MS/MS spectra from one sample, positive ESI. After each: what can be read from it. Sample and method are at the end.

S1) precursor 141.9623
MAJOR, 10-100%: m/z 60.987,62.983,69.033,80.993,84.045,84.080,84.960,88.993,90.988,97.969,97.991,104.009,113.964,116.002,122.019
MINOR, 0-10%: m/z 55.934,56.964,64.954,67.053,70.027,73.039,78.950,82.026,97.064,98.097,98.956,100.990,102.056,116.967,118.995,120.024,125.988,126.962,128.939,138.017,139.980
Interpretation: Unassigned. Elutes at 3.3 min.

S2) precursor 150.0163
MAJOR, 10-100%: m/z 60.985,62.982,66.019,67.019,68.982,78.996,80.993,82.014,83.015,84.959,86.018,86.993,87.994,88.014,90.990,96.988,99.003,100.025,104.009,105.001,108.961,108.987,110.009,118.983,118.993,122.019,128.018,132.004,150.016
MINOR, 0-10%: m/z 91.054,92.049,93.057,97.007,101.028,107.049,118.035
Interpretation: Neutral losses: H2O to 132.004, CO to 122.019, CH2O2 to 104.009. Elutes at 4.0 min.

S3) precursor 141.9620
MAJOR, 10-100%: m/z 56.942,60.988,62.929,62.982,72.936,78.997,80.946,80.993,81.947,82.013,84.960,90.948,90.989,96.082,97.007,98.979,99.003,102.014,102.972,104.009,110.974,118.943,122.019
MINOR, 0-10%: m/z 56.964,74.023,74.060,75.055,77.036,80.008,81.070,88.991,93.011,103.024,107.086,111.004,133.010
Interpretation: Not annotated. Elutes at 2.7 min.

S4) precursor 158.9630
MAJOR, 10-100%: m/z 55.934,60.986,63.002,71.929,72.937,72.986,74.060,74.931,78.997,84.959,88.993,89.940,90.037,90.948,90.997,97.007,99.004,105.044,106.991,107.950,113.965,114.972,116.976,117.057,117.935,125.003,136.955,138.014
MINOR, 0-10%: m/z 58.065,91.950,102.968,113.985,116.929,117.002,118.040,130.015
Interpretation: Reads as inorganic or metal-containing ion. Elutes at 2.8 min.

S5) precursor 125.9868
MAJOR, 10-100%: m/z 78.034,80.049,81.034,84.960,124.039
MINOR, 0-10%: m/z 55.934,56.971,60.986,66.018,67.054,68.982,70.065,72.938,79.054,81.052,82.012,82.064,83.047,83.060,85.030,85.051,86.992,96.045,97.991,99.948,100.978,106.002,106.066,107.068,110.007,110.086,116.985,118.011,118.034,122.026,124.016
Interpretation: Unassigned. Elutes at 3.6 min.

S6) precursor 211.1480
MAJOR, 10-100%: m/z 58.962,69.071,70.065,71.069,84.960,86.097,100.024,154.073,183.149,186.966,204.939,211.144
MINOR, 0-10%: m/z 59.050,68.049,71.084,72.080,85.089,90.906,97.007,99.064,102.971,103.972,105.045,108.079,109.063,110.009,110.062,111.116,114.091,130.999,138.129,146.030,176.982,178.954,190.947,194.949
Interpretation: Small ions: 69.071 C5H9+. Elutes at 3.5 min.

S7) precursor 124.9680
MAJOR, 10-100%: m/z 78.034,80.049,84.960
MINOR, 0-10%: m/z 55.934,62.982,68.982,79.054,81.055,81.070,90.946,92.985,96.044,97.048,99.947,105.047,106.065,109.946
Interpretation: Not annotated. Elutes at 3.5 min.

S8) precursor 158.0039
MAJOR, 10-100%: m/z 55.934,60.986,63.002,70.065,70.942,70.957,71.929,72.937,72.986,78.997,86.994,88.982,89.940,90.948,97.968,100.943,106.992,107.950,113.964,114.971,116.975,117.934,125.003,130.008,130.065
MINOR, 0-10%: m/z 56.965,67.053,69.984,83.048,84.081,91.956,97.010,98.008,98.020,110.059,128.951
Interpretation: Reads as inorganic or metal-containing ion. Elutes at 3.6 min.

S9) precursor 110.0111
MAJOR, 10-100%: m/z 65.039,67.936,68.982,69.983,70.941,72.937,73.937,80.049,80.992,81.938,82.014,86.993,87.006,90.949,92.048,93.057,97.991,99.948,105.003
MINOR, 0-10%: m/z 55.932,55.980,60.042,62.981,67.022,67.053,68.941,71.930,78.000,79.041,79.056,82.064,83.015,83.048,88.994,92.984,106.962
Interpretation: Not annotated. Elutes at 3.7 min.

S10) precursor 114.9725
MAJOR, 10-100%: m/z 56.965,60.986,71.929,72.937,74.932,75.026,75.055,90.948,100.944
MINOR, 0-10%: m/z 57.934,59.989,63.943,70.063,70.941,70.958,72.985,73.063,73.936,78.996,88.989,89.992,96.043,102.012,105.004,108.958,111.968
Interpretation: Reads as inorganic or metal-containing ion. Elutes at 3.8 min.

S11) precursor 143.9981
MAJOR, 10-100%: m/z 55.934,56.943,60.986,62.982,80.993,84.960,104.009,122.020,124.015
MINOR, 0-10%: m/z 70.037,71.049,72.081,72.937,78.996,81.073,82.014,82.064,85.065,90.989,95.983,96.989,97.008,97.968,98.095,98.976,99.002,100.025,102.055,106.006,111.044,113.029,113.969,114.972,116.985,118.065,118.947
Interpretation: No confident match or formula. Elutes at 4.0 min.

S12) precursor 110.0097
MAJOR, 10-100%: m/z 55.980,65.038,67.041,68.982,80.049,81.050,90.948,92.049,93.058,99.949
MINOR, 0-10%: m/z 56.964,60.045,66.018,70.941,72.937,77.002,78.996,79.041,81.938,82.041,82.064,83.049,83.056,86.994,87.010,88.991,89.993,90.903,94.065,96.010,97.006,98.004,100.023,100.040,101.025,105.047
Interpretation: Unassigned. Elutes at 2.8 min.

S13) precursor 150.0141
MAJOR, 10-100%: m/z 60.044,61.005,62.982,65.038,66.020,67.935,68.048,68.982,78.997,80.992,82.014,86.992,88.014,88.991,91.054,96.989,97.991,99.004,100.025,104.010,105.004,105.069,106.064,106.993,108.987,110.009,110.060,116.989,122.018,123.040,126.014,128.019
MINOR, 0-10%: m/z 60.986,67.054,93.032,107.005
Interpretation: Neutral losses: CO to 122.018. Elutes at 2.6 min.

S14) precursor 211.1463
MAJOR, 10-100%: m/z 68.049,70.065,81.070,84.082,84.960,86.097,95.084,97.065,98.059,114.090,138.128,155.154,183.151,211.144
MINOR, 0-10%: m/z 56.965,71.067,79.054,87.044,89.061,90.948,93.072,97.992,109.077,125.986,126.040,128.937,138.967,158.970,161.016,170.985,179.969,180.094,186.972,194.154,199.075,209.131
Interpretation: [M+H]+ of C11H18N2O2; probably Cyclo(proline-leucine), CC(C)CC1NC(=O)C2CCCN2C1=O or a near isomer. Class: Carboxylic acids and derivatives. Elutes at 3.1 min.
Peak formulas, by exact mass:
211.144 precursor
155.154 C9H19N2+ (C2O2 lost)
138.128 C9H16N+ (C2H3NO2 lost)
114.090 C6H12NO+ (C5H7NO lost)
109.077 C6H9N2+
98.059 C5H8NO+
97.065 C6H9O+
87.044 C4H7O2+
86.097 C5H12N+
84.082 C5H10N+
81.070 C6H9+
79.054 C6H7+
70.065 C4H8N+
68.049 C4H6N+
Possible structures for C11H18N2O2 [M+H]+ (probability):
Cyclo(proline-leucine), CC(C)CC1NC(=O)C2CCCN2C1=O, p=77%
CC(C)CC1C(=O)NC2CCCN2C1=O, p=9%
none of these, p=14%

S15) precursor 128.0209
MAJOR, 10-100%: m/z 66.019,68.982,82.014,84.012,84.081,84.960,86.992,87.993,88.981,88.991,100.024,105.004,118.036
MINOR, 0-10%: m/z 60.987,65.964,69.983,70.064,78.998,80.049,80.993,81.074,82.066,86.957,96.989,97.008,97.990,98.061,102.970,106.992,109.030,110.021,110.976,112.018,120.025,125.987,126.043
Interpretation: Neutral losses: CO to 100.024, CH2O2 to 82.014. Elutes at 4.3 min.

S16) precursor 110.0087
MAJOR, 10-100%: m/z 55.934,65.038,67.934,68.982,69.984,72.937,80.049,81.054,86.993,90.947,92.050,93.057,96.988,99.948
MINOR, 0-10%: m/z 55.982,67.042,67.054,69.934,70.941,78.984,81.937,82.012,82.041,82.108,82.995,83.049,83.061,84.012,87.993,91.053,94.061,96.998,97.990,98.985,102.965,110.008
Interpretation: Not annotated. Elutes at 3.2 min.

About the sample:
Organism: Nocardia
Acquired on: maXis
Preparation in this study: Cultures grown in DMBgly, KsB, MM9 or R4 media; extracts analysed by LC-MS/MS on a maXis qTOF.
Strain: IFM0406
Medium: MM9
Project: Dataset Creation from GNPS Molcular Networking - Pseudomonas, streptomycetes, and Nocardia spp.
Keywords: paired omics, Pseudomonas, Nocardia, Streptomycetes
